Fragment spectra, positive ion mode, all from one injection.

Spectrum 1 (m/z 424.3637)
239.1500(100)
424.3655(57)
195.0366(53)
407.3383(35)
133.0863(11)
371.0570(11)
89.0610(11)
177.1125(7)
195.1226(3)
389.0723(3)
Likely Laureth-5, CCCCCCCCCCCCOCCOCCOCCOCCOCCO or a close isomer (C22H46O6, [M+NH4]+). RT 1.8 min.
Possible structures for C22H46O6 [M+NH4]+ (probability): Laureth-5, CCCCCCCCCCCCOCCOCCOCCOCCOCCO (0.75) | CCCCCCCCCCC(C)OCCOCCOCCOCCOCCO (0.04) | none of these (0.21)
Annotated peaks: 239.1500 C10H23O6+ | 407.3383 C22H47O6+ (NH3 lost) | 424.3655 precursor

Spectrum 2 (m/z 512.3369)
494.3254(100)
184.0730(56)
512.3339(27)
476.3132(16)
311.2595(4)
Tentatively the lipid LPC 16:0;O (C24H50NO8P, [M+H]+). This scan alone may not settle the call. RT 1.2 min.
Annotated peaks: 184.0730 C5H15NO4P+ | 476.3132 C24H47NO6P+ (2 H2O lost) | 494.3254 C24H49NO7P+ (H2O lost) | 512.3339 precursor

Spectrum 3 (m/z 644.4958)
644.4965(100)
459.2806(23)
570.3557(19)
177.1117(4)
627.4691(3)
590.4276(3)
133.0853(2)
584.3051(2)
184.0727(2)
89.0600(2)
Likely formula C32H66O11 ([M+NH4]+, ion C32H70NO11+). Likely class: Organooxygen compounds. RT 1.6 min.
Possible structures for C32H66O11 [M+NH4]+ (probability): CCCCCCCCCCCCOCCOCCOCCOCCOCCOCCOCCOCCOCCOCCO (0.30) | CCCCCCCCCCC(C)OCCOCCOCCOCCOCCOCCOCCOCCOCCOCCO (in silico) (0.03) | CC(C)CC(C)CC(CC(C)C)OCCOCCOCCOCCOCCOCCOCCOCCOCCOCCO (0.03) | none of these (0.64)
Annotated peaks: 89.0600 C4H9O2+ | 133.0853 C6H13O3+ | 177.1117 C8H17O4+ | 459.2806 C20H43O11+ | 627.4691 C32H67O11+ (NH3 lost) | 644.4965 precursor

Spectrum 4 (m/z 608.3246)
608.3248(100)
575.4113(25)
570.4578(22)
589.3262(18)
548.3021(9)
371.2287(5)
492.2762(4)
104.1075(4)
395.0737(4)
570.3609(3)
Precursor loses C2H4O2 to 548.3021. Fragments with one fitting formula: 104.1075 C5H14NO+. Commonly read as 104.1075 (choline), though other structures fit. RT 2.1 min.

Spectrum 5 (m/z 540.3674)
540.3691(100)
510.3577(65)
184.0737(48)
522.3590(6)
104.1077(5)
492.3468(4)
Tentatively the lipid LPC 18:0;O (C26H54NO8P, [M+H]+). RT 1.9 min.
Annotated peaks: 104.1077 C5H14NO+ | 184.0737 C5H15NO4P+ | 492.3468 C25H51NO6P+ (CH4O2 lost) | 510.3577 C25H53NO7P+ (CH2O lost) | 522.3590 C26H53NO7P+ (H2O lost) | 540.3691 precursor

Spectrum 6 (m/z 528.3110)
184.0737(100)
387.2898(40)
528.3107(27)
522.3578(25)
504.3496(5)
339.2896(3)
Tentative composition C27H47NO7P+. RT 1.6 min.
Annotated peaks: 184.0737 C5H15NO4P+ | 387.2898 C25H39O3+ | 528.3107 precursor

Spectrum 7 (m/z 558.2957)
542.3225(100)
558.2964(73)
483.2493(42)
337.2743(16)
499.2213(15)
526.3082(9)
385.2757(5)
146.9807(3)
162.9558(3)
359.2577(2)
Ion formula C26H50KNO7P+; adduct and structure open. This ion alone may not settle the call. RT 1.2 min.

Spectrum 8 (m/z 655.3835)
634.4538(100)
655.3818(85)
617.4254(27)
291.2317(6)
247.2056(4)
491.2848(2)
Ion formula C33H60KO10+; adduct and structure open. This ion alone may not settle the call. Much of the strong signal is not assigned to this ion. RT 1.4 min.

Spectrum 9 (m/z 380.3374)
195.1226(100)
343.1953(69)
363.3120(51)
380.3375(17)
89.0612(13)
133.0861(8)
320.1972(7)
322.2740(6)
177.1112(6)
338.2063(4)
Tentatively 3,6,9,12-Tetraoxatetracosan-1-ol, CCCCCCCCCCCCOCCOCCOCCOCCO or a related isomer (C20H42O5, [M+NH4]+). This scan alone may not settle the call. RT 1.9 min.
Possible structures for C20H42O5 [M+NH4]+ (probability): 3,6,9,12-Tetraoxatetracosan-1-ol, CCCCCCCCCCCCOCCOCCOCCOCCO (0.69) | 2-[2-[2-[2-(3-methylundecoxy)ethoxy]ethoxy]ethoxy]ethanol, CCCCCCCCC(C)CCOCCOCCOCCOCCO (0.04) | none of these (0.27)
Annotated peaks: 195.1226 C8H19O5+ | 363.3120 C20H43O5+ (NH3 lost) | 380.3375 precursor

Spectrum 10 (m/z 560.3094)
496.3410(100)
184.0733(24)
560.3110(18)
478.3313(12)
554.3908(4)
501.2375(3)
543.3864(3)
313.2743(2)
Tentatively the lipid LPC 18:1 (C26H52NO7P, [M+K]+). This ion alone may not settle the call. RT 1.7 min.

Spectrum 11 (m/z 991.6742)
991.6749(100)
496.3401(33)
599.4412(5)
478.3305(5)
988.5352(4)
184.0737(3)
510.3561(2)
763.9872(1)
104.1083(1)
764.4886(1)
Tentative composition C48H101N2O14P2+. Likely class: Glycerophospholipids. RT 1.6 min.
Annotated peaks: 184.0737 C5H15NO4P+ | 496.3401 C24H51NO7P+ | 991.6749 precursor

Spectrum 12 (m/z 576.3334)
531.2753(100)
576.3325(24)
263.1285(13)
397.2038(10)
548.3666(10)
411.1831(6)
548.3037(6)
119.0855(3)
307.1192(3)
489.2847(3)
Precursor loses C2H7N to 531.2753. Formula candidates: C35H46NO6+, score 0.41. RT 2.2 min.

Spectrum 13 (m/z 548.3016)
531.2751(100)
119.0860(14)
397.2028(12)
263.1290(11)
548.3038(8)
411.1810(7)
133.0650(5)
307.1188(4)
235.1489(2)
Likely formula C33H38O6 ([M+NH4]+, ion C33H42NO6+). RT 2.2 min.
Annotated peaks: 119.0860 C9H11+ | 133.0650 C9H9O+ | 263.1290 C15H19O4+ | 307.1188 C16H19O6+ | 397.2028 C24H29O5+ | 411.1810 C24H27O6+ | 531.2751 C33H39O6+ (NH3 lost) | 548.3038 precursor

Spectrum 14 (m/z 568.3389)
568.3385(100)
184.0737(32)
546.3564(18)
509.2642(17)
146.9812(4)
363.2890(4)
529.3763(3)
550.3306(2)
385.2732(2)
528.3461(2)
Tentative composition C28H52NNaO7P+. RT 1.5 min.
Annotated peaks: 146.9812 C2H5NaO4P+ | 509.2642 C25H43NaO7P+ (C3H9N lost) | 550.3306 C28H50NNaO6P+ (H2O lost) | 568.3385 precursor

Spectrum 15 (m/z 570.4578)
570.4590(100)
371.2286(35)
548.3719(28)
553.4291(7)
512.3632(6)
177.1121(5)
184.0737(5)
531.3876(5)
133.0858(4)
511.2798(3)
Likely formula C29H60O9 ([M+NH4]+, ion C29H64NO9+). RT 2.0 min.
Possible structures for C29H60O9 [M+NH4]+ (probability): CCCCCCCCCCCC(C)OCCOCCOCCOCCOCCOCCOCCOCCO (0.23) | CCCCCCCCCCCCCOCCOCCOCCOCCOCCOCCOCCOCCO (0.06) | CCCCCCC(CCCCCC)OCCOCCOCCOCCOCCOCCOCCOCCO (in silico) (0.03) | none of these (0.68)
Annotated peaks: 133.0858 C6H13O3+ | 177.1121 C8H17O4+ | 184.0737 C9H12O4+• | 371.2286 C16H35O9+ | 553.4291 C29H61O9+ (NH3 lost) | 570.4590 precursor

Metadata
Source: Mus musculus
Sample metadata: method: QTOF positive mode; material: plasma; treatment: western diet (maternal); time: 10.4 months of age
Dataset: Metabolomics Workbench ST000779 - GNPS - Lipidomics pilot project for mice exposure to bisphenol A and high fat diets
Keywords: Metabolomics Workbench, ST000779, MS analysis
Accession: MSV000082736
